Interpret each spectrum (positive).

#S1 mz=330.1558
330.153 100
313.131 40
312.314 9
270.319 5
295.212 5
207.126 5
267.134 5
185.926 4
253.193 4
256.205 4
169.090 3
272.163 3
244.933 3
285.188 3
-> Neutral losses: NH3 to 313.131. Retention time: 85 s.

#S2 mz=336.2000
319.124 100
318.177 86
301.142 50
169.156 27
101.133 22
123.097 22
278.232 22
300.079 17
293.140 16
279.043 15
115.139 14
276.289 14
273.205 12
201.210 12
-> Fragments with one fitting formula: 101.133 C7H17+. Retention time: 88 s.

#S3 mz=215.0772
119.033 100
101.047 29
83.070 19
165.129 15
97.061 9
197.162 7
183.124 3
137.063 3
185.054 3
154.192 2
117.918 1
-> Tentative formulas, best first: C7H11N4O4+, score 0.10. Retention time: 151 s.

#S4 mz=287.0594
245.036 100 "C14H10ClO2+ (CH2N2 lost)"
269.085 7
213.098 3
270.202 2
255.226 2
177.152 2
226.974 2
193.001 2
211.170 1
201.054 1
245.950 1
185.175 1
241.287 1
155.101 1
-> Ion formula probably C15H12ClN2O2+. This scan alone may not settle the call. Retention time: 173 s.

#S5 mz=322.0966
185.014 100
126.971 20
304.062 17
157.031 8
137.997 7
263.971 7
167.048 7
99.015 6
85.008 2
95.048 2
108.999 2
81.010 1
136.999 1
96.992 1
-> Unknown. Retention time: 176 s.

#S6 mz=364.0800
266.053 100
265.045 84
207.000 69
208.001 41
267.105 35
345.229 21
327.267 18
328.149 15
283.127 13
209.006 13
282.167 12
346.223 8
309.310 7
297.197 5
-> Tentative formulas, best first: C16H18N3O3S2+, score 0.10. Retention time: 177 s.

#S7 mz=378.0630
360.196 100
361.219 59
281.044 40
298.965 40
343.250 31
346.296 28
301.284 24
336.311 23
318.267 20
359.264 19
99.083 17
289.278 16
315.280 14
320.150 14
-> Ion formula C12H21KNO8S+; adduct and structure open. Another ion of the same compound would help confirm this. Retention time: 178 s.

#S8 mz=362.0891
265.094 100 "C10H17O8+ (C2H4NNaS lost)"
207.027 51
282.169 12
345.245 10
266.178 6
344.261 4
343.193 4
208.029 3
302.162 3
330.349 2
327.175 2
285.223 2
329.722 2
283.174 2
-> Likely topiramate, CC1(C)OC2COC3(COS(N)(=O)=O)OC(C)(C)OC3C2O1 or a close isomer (C12H21NO8S, [M+Na]+). Class: Dioxolopyrans. This scan alone may not settle the call. Retention time: 183 s.
Candidates for C12H21NO8S [M+Na]+, with the chance of each: topiramate, CC1(C)OC2COC3(COS(N)(=O)=O)OC(C)(C)OC3C2O1 87%; not listed 13%

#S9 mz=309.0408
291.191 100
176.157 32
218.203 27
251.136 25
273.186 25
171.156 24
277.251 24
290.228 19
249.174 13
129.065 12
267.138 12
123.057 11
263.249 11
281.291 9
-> Ion formula probably C15H11ClN2NaO2+. Another ion of the same compound would help confirm this. Retention time: 192 s.

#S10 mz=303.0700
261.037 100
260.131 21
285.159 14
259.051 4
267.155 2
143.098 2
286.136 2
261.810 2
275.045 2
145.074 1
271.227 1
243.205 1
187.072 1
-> Ion formula probably C16H13ClFN2O+. Retention time: 195 s.
Candidates for C16H12ClFN2O [M+H]+, with the chance of each: Fludiazepam, CN1C(=O)CN=C(c2ccccc2F)c2cc(Cl)ccc21 20%; not listed 80%

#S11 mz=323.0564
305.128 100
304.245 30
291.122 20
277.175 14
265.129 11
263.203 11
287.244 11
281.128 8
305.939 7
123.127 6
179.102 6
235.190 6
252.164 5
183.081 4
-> Ion formula probably C16H13ClN2NaO2+. Another ion of the same compound would help confirm this. Much of the strong signal is not assigned to this ion. Retention time: 200 s.

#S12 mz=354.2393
114.066 100 "C4H8N3O+"
111.044 27 "C6H7O2+"
224.104 18 "C10H14N3O3+ (C8H18O lost)"
129.055 18 "C6H9O3+"
354.240 16 "C18H32N3O4+ precursor"
101.060 14 "C5H9O2+"
242.114 8 "C10H16N3O4+ (C8H16 lost)"
140.046 5 "C5H6N3O2+"
115.051 1
147.066 1
-> Ion formula probably C18H32N3O4+. Retention time: 299 s.
Candidates for C18H28N2O4 [M+NH4]+, with the chance of each: bis(5-cyanopentyl) hexanedioate, N#CCCCCCOC(=O)CCCCC(=O)OCCCCCC#N 12%; not listed 88%

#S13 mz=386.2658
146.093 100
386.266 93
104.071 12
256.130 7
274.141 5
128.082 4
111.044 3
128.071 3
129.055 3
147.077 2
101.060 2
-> Tentative formulas, best first: C19H36N3O5+, score 0.40. Fragments with one fitting formula: 104.071 C4H10NO2+. Retention time: 314 s.

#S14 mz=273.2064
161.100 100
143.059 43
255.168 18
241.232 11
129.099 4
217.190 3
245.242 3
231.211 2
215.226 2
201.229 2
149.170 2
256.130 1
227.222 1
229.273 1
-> Ion formula probably C15H29O4+. This scan alone may not settle the call. Much of the strong signal is not assigned to this ion. Retention time: 391 s.

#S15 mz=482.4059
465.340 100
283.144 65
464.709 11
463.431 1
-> Ion formula C25H56NO7+; adduct and structure open. This scan alone may not settle the call. Much of the strong signal is not assigned to this ion. Retention time: 463 s.

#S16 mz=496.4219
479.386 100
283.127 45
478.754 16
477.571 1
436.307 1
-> Ion formula C26H58NO7+; adduct and structure open. This scan alone may not settle the call. Retention time: 516 s.

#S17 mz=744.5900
133.086 100 "C6H13O3+"
177.113 34 "C8H17O4+"
117.091 12 "C6H13O2+"
97.101 8 "C7H13+"
111.117 6 "C8H15+"
221.139 6 "C10H21O5+"
313.311 6 "C20H41O2+"
131.071 5 "C6H11O3+"
175.097 3
357.337 3
269.285 3
125.133 2
265.165 2
135.102 2
-> Likely formula C38H78O12 ([M+NH4]+, ion C38H82NO12+). This scan alone may not settle the call. Retention time: 585 s.
Candidates for C38H78O12 [M+NH4]+, with the chance of each: CCCCCCCCCCCCCCCCOCCOCCOCCOCCOCCOCCOCCOCCOCCOCCOCCO 38%; not listed 62%

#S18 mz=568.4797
133.086 100
177.113 29
97.101 7 "C7H13+"
327.202 7 "C14H31O8+"
117.091 7 "C6H13O2+"
111.117 5 "C8H15+"
283.176 3
239.150 3
221.139 3
313.311 2
551.452 2
125.133 2
269.285 2
195.123 2
-> [M+NH4]+ of C30H62O8; a weak lead is CCCCCCCCCCCCCCCCOCCOCCOCCOCCOCCOCCOCCO or something close to it. Class: Organooxygen compounds. Retention time: 629 s.
Candidates for C30H62O8 [M+NH4]+, with the chance of each: CCCCCCCCCCCCCCCCOCCOCCOCCOCCOCCOCCOCCO 64%; not listed 36%

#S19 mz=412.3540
146.093 100 "C5H12N3O2+"
301.165 35
104.090 14
128.110 10
394.231 6
395.291 5
-> Likely formula C23H45N3O3 ([M+H]+, ion C23H46N3O3+). This scan alone may not settle the call. Retention time: 723 s.
Candidates for C23H45N3O3 [M+H]+, with the chance of each: CCCCCCCCCCCCCCCCCC(=O)NC(=N)N(C)CC(=O)OC (in silico) 11%; CCCCCCCCCCCCCCCCCC(=O)N(CCCC(=O)O)C(=N)N (in silico) 3%; not listed 86%

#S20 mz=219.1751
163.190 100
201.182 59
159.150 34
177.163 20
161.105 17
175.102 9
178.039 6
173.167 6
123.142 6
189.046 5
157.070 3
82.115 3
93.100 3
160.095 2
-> Neutral losses: C2H2O to 177.163. Retention time: 750 s.

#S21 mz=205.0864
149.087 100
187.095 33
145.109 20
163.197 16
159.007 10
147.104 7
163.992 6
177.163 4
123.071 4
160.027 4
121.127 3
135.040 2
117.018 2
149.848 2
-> Ion formula probably C12H13O3+. This scan alone may not settle the call. Much of the strong signal is not assigned to this ion. Retention time: 1123 s.

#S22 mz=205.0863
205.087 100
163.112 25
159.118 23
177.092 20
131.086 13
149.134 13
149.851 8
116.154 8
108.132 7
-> Ion formula probably C12H13O3+. This scan alone may not settle the call. Retention time: 1240 s.

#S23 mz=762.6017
184.015 100 "C7H7NO3P+"
185.048 10
762.606 9 "C42H85NO8P+ precursor"
186.033 4
743.650 4
744.704 3
745.695 1
-> Likely formula C42H85NO8P ([M]+, ion C42H85NO8P+). Retention time: 1314 s.

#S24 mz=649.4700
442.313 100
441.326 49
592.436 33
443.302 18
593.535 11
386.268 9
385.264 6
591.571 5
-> Ion formula probably C42H64O3P+. The selected precursor is its M+2 isotope peak. Retention time: 1473 s.

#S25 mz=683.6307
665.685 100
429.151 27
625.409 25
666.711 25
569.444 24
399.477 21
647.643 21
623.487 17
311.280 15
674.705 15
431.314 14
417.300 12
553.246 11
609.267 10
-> Ion formula probably C41H83N2O5+. Another ion of the same compound would help confirm this. Retention time: 1501 s.

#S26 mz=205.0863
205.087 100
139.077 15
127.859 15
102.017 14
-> Ion formula probably C12H13O3+. This scan alone may not settle the call. Retention time: 1531 s.

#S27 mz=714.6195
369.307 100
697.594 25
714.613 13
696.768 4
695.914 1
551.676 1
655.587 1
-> Ion formula probably C49H80NO2+. This scan alone may not settle the call. Much of the strong signal is not assigned to this ion. Retention time: 1665 s.

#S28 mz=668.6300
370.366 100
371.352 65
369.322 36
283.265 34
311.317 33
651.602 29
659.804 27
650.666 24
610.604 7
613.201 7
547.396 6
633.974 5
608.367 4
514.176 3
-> Tentative formulas, best first: C40H82N3O4+, score 0.58. If C40H82N3O4+: main product ions: 651.602 C40H79N2O4+, 371.352 C23H47O3+, 370.366 C23H48NO2+, 283.265 C18H35O2+. Neutral losses: NH3 to 651.602. Retention time: 1700 s.

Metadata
Mass spectrometer: LTQ Velos ETD
Sample: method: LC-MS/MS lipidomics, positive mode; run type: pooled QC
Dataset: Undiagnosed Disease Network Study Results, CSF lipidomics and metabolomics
